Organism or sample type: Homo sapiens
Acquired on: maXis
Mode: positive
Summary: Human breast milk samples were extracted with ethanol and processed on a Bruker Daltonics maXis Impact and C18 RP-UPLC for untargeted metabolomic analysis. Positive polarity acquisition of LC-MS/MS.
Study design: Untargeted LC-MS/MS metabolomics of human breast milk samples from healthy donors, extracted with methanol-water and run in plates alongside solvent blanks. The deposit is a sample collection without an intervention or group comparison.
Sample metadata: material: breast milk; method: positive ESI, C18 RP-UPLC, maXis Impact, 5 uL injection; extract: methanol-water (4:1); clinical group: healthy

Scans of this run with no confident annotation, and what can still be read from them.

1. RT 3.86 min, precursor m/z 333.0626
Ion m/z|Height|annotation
105.0332|100|C7H5O+
333.0615|74|precursor
149.0580|69|
331.2099|31|
156.0751|18|
108.0435|10|C6H6NO+
329.1972|9|
188.9811|8|
269.9240|8|
151.0068|8|C5H3N4S+
77.0407|7|
174.8969|7|
150.0739|7|
128.9855|7|
Tentatively Sulfadimethoxine, COc1cc(NS(=O)(=O)c2ccc(N)cc2)nc(OC)n1 (C12H14N4O4S, [M+Na]+). Another ion of the same compound would help confirm this. Estimated probability 0.53.

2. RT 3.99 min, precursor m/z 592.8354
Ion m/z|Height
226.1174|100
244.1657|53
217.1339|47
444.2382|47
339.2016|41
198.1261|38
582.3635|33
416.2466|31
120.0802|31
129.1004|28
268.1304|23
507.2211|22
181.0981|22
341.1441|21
Small ions: 120.0802 C8H10N+. Often a marker: 120.0802 (phenylalanine immonium); isomers are possible.

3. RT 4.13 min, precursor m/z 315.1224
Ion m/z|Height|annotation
149.0600|100|C9H9O2+
105.0339|24|C7H5O+
106.0349|16|
260.9602|7|
165.0175|7|C8H5O4+
84.9580|6|
197.0477|6|
287.1523|6|
235.0479|5|
171.0636|5|
149.0966|5|C10H13O+
230.9379|5|
228.9484|5|
259.0867|5|
Tentatively Diethylene glycol dibenzoate, O=C(OCCOCCOC(=O)c1ccccc1)c1ccccc1 (C18H18O5, [M+H]+). Estimated probability 0.53.
Ranked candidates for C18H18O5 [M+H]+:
  0.53 Diethylene glycol dibenzoate, O=C(OCCOCCOC(=O)c1ccccc1)c1ccccc1
  0.47 something else

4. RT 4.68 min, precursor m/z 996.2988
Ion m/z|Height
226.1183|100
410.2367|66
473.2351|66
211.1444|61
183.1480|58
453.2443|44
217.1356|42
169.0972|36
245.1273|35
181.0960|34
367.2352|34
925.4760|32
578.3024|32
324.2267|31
Small ions: 169.0972 C8H13N2O2+.

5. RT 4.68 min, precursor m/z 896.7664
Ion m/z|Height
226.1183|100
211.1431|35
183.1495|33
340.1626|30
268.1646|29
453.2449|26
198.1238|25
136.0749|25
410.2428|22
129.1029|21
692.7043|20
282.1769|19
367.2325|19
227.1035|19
Small ions: 129.1029 C6H13N2O+.

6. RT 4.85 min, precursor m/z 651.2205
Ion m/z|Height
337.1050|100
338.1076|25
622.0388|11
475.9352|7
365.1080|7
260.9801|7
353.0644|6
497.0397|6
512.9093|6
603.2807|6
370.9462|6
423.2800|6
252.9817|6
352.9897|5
Ion formula probably C36H36NaO10+. Estimated probability 0.52.

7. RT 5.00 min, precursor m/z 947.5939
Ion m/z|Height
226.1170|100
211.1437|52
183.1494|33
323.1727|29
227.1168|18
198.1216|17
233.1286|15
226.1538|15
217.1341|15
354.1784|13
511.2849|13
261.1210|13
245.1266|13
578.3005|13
No annotation.

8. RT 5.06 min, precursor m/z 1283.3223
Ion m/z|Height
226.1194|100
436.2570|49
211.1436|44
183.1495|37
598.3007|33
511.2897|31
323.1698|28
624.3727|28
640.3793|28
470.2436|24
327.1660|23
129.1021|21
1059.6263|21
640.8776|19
Small ions: 129.1021 C6H13N2O+.

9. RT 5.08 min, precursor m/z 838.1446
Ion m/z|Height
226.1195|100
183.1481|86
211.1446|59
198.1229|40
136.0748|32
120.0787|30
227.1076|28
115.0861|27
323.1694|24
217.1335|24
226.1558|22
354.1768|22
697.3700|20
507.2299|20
Small ions: 115.0861 C5H11N2O+.

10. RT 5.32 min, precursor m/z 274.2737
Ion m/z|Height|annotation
274.2737|100|precursor
256.2631|26|C16H34NO+
257.2655|7|
88.0766|5|
106.0867|4|C4H12NO2+
230.2454|4|
172.9507|2|
233.0704|2|
212.2340|2|
173.0072|2|
191.0386|1|
134.0152|1|
151.0229|1|
205.0067|1|
C16H36NO2+; most likely C16H35NO2 as [M+H]+. No structure assigned. Estimated probability 0.84.
Ranked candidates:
  0.11 Palmitic acid, CCCCCCCCCCCCCCCC(=O)O as [M+NH4]+
  0.06 Lauryldiethanolamine, CCCCCCCCCCCCN(CCO)CCO as [M+H]+
  0.83 something else

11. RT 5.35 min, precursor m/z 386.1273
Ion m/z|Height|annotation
229.1087|100|C12H13N4O+
230.1147|60|
386.1266|56|precursor
231.1211|53|C15H19S+
157.0503|22|C8H5N4+
215.0934|15|C11H11N4O+
232.1280|12|C15H20S+•
156.0144|12|
293.0744|11|C17H13N2OS+
202.0977|8|C11H12N3O+
311.0807|8|
89.0602|7|
320.1447|7|
106.0643|7|C7H8N+
C18H20N5O3S+; most likely C18H19N5O3S as [M+H]+. No structure assigned. Estimated probability 0.79.
Ranked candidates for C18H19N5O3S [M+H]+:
  0.16 COc1ccc(C)c(Nc2nccnc2NS(=O)(=O)c2cccc(N)c2)c1
  0.05 Nc1ccc(S(=O)(=O)Nc2nc3ccccc3nc2N2CCOCC2)cc1
  0.79 something else

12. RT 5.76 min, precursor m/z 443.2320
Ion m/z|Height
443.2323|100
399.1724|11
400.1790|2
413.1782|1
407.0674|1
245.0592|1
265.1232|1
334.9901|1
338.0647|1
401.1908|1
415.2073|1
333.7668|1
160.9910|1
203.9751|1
Composition C28H31N2O3+; not identified further.

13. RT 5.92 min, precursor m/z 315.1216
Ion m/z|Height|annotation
149.0592|100|C9H9O2+
105.0334|46|C7H5O+
106.0361|10|
150.0657|9|
116.0674|9|
193.0538|7|
260.9611|7|
271.1012|6|
228.8989|6|
313.1335|6|
152.9884|6|
108.0857|5|
241.8826|5|
226.8959|5|
Ion formula probably C16H20NaO5+. This scan alone may not settle the call. Estimated probability 0.71.
Ranked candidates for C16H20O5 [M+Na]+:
  0.24 2-[2-(2-prop-2-ynoxyethoxy)ethoxy]ethyl benzoate, C#CCOCCOCCOCCOC(=O)c1ccccc1
  0.76 something else

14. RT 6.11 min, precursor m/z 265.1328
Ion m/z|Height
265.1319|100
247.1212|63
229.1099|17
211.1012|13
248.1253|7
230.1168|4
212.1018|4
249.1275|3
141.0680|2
Ion formula probably C17H17N2O+. This scan alone may not settle the call.

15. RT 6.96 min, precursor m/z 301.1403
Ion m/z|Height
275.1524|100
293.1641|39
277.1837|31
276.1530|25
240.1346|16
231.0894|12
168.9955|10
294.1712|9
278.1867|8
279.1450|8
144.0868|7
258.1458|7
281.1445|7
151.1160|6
Composition C16H22NaO4+; not identified further. Another ion of the same compound would help confirm this. Some main peaks are unassigned, so the spectrum may be mixed.

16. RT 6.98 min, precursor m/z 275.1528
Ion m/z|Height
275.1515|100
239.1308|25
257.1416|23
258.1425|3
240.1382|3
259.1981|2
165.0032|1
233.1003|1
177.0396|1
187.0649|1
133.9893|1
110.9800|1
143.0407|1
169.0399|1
Losses from the precursor: H2O to 257.1416, 2 H2O to 239.1308.

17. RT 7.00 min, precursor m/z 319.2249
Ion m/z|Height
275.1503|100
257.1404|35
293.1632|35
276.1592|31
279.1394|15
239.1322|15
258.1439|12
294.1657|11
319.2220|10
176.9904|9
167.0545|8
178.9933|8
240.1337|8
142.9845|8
Ion formula probably C18H32NaO3+. Another ion of the same compound would help confirm this. Some main peaks are unassigned, so the spectrum may be mixed.

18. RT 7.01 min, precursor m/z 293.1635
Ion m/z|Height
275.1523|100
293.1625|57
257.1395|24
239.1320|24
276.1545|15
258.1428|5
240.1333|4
Losses from the precursor: H2O to 275.1523, 3 H2O to 239.1320.

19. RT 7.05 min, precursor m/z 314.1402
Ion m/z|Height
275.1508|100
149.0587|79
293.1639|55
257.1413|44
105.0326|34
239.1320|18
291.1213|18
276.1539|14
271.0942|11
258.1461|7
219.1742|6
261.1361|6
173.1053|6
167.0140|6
Ion formula probably C18H20NO4+. This scan alone may not settle the call. Some main peaks are unassigned, so the spectrum may be mixed.

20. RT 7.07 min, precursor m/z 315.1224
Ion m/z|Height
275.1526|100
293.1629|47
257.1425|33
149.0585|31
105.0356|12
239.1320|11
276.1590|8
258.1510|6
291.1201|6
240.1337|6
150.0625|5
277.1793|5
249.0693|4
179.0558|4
Ion formula probably C18H19O5+. This scan alone may not settle the call. Some main peaks are unassigned, so the spectrum may be mixed.

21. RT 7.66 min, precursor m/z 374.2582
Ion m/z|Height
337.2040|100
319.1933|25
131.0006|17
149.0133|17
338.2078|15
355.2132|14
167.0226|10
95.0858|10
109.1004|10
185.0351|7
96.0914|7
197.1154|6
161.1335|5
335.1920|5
Small ions: 109.1004 C8H13+, 95.0858 C7H11+.

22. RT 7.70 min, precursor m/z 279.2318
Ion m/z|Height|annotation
95.0862|100|C7H11+
109.0996|43|
123.1170|27|C9H15+
105.0720|24|
145.1001|22|C11H13+
107.0858|21|C8H11+
81.0698|19|C6H9+
79.0545|19|C6H7+
93.0697|19|C7H9+
121.0986|16|
91.0526|13|
131.0865|13|
133.0995|11|
137.1367|11|
Composition C18H31O2+; not identified further. This scan alone may not settle the call. Estimated probability 0.98.

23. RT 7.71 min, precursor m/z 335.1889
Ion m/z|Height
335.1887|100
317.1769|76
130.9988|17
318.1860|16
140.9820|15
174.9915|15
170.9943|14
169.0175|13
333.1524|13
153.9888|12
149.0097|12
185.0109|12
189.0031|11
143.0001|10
Formula candidates: C16H31O5S+, score 0.13. Losses from the precursor: H2O to 317.1769.

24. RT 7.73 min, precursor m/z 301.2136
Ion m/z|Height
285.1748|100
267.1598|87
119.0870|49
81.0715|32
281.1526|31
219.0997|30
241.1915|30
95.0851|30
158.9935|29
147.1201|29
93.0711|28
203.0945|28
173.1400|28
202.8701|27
Ion formula probably C18H30NaO2+. This scan alone may not settle the call. Some main peaks are unassigned, so the spectrum may be mixed.

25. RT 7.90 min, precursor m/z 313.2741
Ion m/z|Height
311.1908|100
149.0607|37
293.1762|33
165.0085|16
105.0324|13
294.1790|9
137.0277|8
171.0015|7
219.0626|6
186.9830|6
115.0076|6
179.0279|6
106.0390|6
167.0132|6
Ion formula probably C19H37O3+. Another ion of the same compound would help confirm this. Some main peaks are unassigned, so the spectrum may be mixed.

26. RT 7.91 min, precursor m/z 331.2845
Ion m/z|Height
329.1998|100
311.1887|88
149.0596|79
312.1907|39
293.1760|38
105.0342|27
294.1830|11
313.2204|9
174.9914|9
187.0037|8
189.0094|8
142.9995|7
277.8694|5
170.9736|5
Composition C19H39O4+; not identified further. This scan alone may not settle the call. Some main peaks are unassigned, so the spectrum may be mixed.

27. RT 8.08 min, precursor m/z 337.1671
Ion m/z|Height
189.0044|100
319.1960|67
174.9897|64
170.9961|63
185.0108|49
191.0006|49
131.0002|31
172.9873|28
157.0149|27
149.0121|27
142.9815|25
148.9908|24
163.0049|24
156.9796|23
Reads as metal adduct ion. Estimated probability 0.71.

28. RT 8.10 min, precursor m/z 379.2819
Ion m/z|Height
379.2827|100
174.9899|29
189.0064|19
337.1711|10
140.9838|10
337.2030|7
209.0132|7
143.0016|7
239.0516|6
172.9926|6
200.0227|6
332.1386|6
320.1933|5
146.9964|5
Ion formula probably C21H40NaO4+. Another ion of the same compound would help confirm this.

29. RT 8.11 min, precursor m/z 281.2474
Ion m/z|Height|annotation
133.1009|100|C10H13+
105.0691|80|C8H9+
109.1011|66|C8H13+
119.0861|64|C9H11+
95.0852|63|C7H11+
147.1174|62|C11H15+
161.1312|57|
121.0999|53|
107.0866|52|
135.1159|44|C10H15+
91.0548|41|C7H7+
245.2222|33|
175.1467|32|
123.1162|30|C9H15+
C18H33O2+; most likely C18H32O2 as [M+H]+. No structure assigned. Estimated probability 0.80.
